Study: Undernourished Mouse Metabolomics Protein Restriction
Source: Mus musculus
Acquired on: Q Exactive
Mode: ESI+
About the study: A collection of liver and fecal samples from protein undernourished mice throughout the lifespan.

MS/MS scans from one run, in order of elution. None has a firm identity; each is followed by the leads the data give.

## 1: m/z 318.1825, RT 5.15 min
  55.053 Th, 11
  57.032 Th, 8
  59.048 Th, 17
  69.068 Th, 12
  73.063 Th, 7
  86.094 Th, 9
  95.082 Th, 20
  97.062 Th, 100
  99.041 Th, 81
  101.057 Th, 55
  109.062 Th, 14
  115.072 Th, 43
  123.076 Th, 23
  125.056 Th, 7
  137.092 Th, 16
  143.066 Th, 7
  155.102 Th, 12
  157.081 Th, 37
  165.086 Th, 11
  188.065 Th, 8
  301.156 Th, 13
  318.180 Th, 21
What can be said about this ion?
Mass differences fit NH3 to 301.156. Formula: undetermined. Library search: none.

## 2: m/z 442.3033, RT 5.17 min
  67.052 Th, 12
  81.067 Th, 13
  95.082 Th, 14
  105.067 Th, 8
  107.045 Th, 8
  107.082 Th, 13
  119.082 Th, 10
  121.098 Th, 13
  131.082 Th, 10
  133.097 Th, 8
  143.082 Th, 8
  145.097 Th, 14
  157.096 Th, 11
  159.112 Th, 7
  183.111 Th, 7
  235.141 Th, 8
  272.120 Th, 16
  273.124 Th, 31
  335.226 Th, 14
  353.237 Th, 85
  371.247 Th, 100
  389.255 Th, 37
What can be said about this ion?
Fragments with one fitting formula: 145.097 C6H13N2O2+, 133.097 C5H13N2O2+, 131.082 C5H11N2O2+. Formula: undetermined. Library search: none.

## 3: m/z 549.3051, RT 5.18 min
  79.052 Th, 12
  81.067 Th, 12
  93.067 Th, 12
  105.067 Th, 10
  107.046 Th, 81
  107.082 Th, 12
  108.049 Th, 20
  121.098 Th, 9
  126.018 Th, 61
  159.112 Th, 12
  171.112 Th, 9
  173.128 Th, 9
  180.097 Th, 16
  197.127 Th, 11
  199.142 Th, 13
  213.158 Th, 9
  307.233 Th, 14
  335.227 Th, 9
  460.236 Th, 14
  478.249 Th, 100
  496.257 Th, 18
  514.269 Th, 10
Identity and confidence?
Mass differences fit H2O + NH3 to 514.269. Fragments with one fitting formula: 126.018 C5H4NO3+. Formula: undetermined. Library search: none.

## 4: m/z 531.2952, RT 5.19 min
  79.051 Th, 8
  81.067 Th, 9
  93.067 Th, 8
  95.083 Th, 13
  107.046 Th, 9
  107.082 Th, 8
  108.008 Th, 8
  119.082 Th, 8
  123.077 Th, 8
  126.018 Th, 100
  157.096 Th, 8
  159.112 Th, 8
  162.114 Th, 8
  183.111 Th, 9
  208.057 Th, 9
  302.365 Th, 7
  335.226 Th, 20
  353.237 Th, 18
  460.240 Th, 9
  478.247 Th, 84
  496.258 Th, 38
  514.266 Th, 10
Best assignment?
Mass differences fit H2O + NH3 to 496.258. Fragments with one fitting formula: 126.018 C5H4NO3+. Formula candidates: C29H40N4NaO4+, score 0.08. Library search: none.

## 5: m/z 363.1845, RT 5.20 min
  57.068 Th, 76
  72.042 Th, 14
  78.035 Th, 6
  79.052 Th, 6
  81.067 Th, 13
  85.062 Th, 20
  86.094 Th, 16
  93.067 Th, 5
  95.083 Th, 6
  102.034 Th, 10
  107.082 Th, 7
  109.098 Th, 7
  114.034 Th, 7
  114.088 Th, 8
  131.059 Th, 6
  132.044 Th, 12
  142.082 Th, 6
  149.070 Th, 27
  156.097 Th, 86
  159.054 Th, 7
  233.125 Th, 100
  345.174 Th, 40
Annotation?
Mass differences fit H2O to 345.174. Fragments with one fitting formula: 102.034 C7H4N+. Formula: undetermined. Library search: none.

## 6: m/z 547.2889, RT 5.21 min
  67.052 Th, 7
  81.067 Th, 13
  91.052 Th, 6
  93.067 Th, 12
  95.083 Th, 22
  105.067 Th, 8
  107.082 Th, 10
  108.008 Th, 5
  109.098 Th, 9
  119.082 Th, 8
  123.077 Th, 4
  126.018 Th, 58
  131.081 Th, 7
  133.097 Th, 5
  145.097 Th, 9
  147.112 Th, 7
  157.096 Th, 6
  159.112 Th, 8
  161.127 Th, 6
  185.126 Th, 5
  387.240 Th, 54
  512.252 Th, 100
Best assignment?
Mass differences fit H2O + NH3 to 512.252. Fragments with one fitting formula: 147.112 C6H15N2O2+, 145.097 C6H13N2O2+, 133.097 C5H13N2O2+, 131.081 C5H11N2O2+, 126.018 C5H4NO3+, 119.082 C4H11N2O2+. Formula: undetermined. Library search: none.

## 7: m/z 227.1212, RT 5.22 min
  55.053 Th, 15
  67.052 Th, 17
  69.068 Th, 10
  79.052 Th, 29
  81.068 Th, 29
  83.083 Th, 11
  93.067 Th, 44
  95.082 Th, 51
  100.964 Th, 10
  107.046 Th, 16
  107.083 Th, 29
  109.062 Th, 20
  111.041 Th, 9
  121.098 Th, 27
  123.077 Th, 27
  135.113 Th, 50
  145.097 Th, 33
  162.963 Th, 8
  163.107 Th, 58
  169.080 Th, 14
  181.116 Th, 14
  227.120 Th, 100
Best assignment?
Mass differences fit CH2O2 to 181.116. Formula: undetermined. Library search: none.

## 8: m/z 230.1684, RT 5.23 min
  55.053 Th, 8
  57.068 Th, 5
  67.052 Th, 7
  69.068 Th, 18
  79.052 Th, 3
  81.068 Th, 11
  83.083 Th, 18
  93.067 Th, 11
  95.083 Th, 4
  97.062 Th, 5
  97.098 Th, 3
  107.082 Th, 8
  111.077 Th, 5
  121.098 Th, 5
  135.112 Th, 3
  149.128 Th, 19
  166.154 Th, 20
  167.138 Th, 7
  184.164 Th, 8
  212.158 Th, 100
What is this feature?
Mass differences fit H2O to 212.158. Formula: undetermined. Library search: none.

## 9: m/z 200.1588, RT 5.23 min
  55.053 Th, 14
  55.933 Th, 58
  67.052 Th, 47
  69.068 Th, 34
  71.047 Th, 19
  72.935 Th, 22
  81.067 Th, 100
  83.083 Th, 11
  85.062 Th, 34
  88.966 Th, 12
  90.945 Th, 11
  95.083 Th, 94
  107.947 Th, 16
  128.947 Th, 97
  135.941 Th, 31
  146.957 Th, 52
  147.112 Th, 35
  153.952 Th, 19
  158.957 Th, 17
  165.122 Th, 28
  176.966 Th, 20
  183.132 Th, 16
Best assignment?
Mass differences fit NH3 to 183.132, H2O + NH3 to 165.122. Formula: undetermined. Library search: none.

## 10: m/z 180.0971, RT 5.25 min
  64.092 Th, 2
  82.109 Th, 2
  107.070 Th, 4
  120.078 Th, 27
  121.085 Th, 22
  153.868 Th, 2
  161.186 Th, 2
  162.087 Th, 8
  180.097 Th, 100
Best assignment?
Mass differences fit H2O to 162.087. Fragments with one fitting formula: 107.070 C4H11O3+. Formula: undetermined. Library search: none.

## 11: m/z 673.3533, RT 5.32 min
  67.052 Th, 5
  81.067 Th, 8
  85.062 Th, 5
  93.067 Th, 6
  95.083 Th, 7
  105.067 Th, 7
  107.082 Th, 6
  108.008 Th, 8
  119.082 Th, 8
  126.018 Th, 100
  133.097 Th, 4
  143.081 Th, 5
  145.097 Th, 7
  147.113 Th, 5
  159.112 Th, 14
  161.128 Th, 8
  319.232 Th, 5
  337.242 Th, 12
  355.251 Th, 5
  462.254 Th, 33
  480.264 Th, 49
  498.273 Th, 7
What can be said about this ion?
Fragments with one fitting formula: 145.097 C6H13N2O2+, 143.081 C6H11N2O2+, 126.018 C5H4NO3+. Formula: undetermined. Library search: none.

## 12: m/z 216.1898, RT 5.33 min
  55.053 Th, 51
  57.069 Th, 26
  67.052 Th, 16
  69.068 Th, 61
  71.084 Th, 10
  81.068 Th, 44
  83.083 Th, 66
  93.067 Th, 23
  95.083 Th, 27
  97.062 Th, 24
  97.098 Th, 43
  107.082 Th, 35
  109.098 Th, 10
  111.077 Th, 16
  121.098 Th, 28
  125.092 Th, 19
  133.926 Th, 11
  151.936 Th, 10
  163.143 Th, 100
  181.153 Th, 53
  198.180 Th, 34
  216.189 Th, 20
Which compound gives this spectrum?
Mass differences fit H2O to 198.180, H2O + NH3 to 181.153. Formula: undetermined. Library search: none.

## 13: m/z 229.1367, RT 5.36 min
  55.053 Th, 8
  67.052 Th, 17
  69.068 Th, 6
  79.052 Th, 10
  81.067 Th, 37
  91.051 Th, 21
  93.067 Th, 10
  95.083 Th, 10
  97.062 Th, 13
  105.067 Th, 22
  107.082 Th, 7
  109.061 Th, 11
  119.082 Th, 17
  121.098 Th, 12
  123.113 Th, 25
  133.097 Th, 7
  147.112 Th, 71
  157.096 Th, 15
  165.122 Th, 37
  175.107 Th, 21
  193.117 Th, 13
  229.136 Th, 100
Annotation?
Formula: undetermined. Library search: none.

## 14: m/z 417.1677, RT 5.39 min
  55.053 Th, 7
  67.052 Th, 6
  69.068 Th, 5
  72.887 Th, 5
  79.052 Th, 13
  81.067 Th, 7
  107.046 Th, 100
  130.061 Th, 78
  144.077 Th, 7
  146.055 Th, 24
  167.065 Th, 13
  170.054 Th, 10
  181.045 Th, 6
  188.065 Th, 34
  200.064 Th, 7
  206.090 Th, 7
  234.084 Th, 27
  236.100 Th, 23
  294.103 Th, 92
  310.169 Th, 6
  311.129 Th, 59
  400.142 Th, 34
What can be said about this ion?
Best ion formula, uncertain: C22H21N6O3+. Estimated probability 0.56.
Peaks:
  400.142 C22H18N5O3+ (loss of NH3)
  311.129 C20H15N4+ (loss of C2H6N2O3)
  294.103 C20H12N3+ (loss of C2H9N3O3)
  146.055 C4H8N3O3+
  144.077 C5H10N3O2+
  130.061 C4H8N3O2+
  107.046 C2H7N2O3+

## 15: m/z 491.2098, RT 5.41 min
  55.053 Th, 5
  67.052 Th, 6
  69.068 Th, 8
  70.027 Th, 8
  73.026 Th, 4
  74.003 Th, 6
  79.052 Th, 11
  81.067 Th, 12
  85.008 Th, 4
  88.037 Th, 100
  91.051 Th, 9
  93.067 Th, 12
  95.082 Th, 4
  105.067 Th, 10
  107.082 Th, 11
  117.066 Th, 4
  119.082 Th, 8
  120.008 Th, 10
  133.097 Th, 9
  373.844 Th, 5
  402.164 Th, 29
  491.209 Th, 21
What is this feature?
Fragments with one fitting formula: 133.097 C5H13N2O2+, 119.082 C4H11N2O2+. Formula: undetermined. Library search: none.
